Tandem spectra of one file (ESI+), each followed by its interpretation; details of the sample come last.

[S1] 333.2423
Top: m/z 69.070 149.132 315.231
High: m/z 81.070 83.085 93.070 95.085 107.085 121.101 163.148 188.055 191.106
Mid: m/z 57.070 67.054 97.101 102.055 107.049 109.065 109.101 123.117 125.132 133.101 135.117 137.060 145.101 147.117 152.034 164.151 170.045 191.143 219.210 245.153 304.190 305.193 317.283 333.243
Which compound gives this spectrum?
Ion C21H33O3+, likely [M+H]+ of C21H32O3; structure open. Class: Prenol lipids. Estimated probability 0.80. It comes off at 509 s.
Candidates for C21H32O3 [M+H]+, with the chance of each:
- Demethylincisterol A3, CC(C)C(C)C=CC(C)C1CCC2C3=CC(=O)OC3(O)CCC21C 33%
- Camphosterol A, CC(C=CC(C)C1CCC2C3=CC(=O)OC3CCC21C)C(C)CO 12%
- Fusariumin C, CCC(C)C(C)C=CC(C)C1CCC2=C(C(=O)O)C(=O)CCC21C 5%
- Fusosteride A, CC(C)C(C)C=CC(C)C1CCC2=C(CC(=O)O)C(=O)CCC21C 5%
- none of these 45%

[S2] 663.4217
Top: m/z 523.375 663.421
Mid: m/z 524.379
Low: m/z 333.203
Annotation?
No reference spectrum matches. No formula scored well. It comes off at 509 s.

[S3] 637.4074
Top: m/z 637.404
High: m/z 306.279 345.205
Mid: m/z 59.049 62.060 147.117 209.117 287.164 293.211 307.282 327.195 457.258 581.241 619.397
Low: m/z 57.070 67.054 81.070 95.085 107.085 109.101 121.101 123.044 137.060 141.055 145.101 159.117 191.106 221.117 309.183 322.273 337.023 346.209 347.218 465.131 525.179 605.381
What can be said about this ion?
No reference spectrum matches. No formula scored well. Losses from the precursor: H2O to 619.397, CH4O to 605.381. By mass alone: 147.117 C11H15+, 145.101 C11H13+, 137.060 C8H9O2+, 123.044 C7H7O2+, 95.085 C7H11+, 81.070 C6H9+, 62.060 C2H8NO+, 59.049 C3H7O+. It comes off at 510 s.

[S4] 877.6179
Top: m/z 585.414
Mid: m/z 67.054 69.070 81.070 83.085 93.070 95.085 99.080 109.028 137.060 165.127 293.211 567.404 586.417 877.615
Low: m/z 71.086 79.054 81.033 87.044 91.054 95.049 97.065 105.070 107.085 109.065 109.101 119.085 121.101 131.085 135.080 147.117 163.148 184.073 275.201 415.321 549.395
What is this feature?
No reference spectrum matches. No formula scored well. By mass alone: 137.060 C8H9O2+, 99.080 C6H11O+, 95.085 C7H11+, 93.070 C7H9+, 83.085 C6H11+, 81.070 C6H9+, 69.070 C5H9+, 67.054 C5H7+. It comes off at 515 s.

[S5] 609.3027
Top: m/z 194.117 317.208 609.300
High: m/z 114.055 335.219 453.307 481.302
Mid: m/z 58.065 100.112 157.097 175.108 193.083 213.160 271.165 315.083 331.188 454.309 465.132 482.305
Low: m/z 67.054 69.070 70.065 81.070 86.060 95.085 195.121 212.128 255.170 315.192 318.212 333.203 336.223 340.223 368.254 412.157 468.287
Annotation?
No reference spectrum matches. No formula scored well. By mass alone: 157.097 C7H13N2O2+, 114.055 C5H8NO2+, 100.112 C6H14N+, 95.085 C7H11+, 86.060 C4H8NO+, 81.070 C6H9+, 69.070 C5H9+, 58.065 C3H8N+. It comes off at 519 s.

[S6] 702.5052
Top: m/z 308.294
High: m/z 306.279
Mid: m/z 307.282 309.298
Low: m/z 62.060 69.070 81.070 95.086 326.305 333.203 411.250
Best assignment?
Tentative composition C38H73NO8P+. Estimated probability 0.71. It comes off at 522 s.
Candidates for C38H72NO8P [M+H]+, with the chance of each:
- CCCCCC=CCC=CCCCCCCCC(=O)NCCOP(=O)(O)OCC(O)COC(=O)CCCCCCCCCCCCCC 38%
- CCCCCC=CCC=CCCCCCCCC(=O)NCCOP(=O)(O)OCC(COCCCCCCCCCCC(C)C)OC(C)=O 12%
- none of these 50%

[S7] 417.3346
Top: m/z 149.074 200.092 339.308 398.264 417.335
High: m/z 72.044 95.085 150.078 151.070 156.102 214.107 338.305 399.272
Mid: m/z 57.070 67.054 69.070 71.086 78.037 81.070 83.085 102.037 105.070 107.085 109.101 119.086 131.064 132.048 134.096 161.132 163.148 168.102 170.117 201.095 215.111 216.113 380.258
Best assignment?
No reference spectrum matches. No formula scored well. By mass alone: 161.132 C12H17+, 156.102 C8H14NO2+, 109.101 C8H13+, 95.085 C7H11+, 81.070 C6H9+, 72.044 C3H6NO+, 69.070 C5H9+, 57.070 C4H9+. It comes off at 525 s.

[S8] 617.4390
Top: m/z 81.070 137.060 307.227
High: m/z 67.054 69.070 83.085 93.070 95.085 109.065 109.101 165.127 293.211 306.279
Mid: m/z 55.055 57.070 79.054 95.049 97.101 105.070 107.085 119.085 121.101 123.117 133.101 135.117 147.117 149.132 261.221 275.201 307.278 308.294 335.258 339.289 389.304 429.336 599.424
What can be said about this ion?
Ion C37H61O7+, likely [M+H]+ of C37H60O7; structure open. Estimated probability 0.78. It comes off at 527 s.

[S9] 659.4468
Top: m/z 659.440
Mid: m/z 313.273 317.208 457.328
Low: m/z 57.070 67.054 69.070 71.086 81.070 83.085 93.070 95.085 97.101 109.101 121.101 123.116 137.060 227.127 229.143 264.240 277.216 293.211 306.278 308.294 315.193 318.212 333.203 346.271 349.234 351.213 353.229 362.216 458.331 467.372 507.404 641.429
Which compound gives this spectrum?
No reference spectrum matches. No formula scored well. By mass alone: 137.060 C8H9O2+, 109.101 C8H13+, 95.085 C7H11+, 93.070 C7H9+, 83.085 C6H11+, 81.070 C6H9+, 67.054 C5H7+, 57.070 C4H9+. It comes off at 534 s.

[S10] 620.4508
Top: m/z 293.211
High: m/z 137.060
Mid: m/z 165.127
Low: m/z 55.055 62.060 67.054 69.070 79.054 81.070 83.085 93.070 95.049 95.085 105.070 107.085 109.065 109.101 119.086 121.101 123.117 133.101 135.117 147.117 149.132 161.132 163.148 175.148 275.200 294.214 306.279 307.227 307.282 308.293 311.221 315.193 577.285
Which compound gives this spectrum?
Ion C36H62NO7+, likely [M+NH4]+ of C36H58O7; structure open. Estimated probability 0.76. It comes off at 540 s.

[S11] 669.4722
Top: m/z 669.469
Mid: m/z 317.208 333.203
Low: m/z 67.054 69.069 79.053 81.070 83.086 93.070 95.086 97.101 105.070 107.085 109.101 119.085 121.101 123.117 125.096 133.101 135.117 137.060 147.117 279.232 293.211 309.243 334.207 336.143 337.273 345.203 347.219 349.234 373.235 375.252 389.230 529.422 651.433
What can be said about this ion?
Tentative composition C39H66NaO7+. It comes off at 542 s.

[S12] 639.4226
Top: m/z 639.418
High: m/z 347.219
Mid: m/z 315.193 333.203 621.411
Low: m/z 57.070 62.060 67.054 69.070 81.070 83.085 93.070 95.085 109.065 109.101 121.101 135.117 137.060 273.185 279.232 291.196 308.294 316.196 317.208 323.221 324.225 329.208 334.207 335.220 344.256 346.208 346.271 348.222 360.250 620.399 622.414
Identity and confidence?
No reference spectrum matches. No formula scored well. Losses from the precursor: H2O to 621.411. By mass alone: 137.060 C8H9O2+, 135.117 C10H15+, 109.101 C8H13+, 109.065 C7H9O+, 95.085 C7H11+, 83.085 C6H11+, 81.070 C6H9+, 67.054 C5H7+. It comes off at 545 s.

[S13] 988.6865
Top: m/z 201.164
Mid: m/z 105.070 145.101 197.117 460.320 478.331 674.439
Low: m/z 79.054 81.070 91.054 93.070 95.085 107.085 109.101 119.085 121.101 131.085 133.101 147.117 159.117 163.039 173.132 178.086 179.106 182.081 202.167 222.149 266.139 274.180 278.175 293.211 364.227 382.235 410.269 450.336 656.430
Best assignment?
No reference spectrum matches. No formula scored well. By mass alone: 159.117 C12H15+, 145.101 C11H13+, 109.101 C8H13+, 107.085 C8H11+, 105.070 C8H9+, 95.085 C7H11+, 93.070 C7H9+, 81.070 C6H9+. It comes off at 552 s.

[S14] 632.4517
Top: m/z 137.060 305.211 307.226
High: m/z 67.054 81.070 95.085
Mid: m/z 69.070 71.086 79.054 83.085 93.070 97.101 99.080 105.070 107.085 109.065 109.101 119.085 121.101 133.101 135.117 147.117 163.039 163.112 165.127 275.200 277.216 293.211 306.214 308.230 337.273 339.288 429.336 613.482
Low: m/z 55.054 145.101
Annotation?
Tentative composition C37H62NO7+. Estimated probability 0.76. It comes off at 558 s.

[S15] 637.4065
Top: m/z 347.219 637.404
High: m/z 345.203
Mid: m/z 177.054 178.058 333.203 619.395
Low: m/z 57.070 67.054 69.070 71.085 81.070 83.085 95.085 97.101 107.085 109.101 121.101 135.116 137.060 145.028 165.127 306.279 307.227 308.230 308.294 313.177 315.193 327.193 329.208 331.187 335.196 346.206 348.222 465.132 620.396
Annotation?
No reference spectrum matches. No formula scored well. Losses from the precursor: H2O to 619.395. By mass alone: 95.085 C7H11+, 81.070 C6H9+. It comes off at 564 s.

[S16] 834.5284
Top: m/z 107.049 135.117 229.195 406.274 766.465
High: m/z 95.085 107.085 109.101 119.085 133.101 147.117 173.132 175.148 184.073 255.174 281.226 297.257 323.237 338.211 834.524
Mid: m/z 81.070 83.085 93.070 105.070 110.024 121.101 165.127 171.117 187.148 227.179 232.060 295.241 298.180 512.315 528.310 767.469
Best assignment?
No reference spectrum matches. No formula scored well. Losses from the precursor: C5H8 to 766.465. By mass alone: 173.132 C13H17+, 147.117 C11H15+, 135.117 C10H15+, 133.101 C10H13+, 119.085 C9H11+, 107.085 C8H11+, 107.049 C7H7O+, 95.085 C7H11+. It comes off at 568 s.

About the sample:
Species: Alternaria
Instrument: Q Exactive
Study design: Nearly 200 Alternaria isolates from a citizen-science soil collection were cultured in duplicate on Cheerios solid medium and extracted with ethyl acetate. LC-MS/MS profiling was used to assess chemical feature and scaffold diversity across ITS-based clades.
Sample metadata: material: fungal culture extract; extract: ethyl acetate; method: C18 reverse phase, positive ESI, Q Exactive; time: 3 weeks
Title: Chemical and Genetic Fungal Diversity
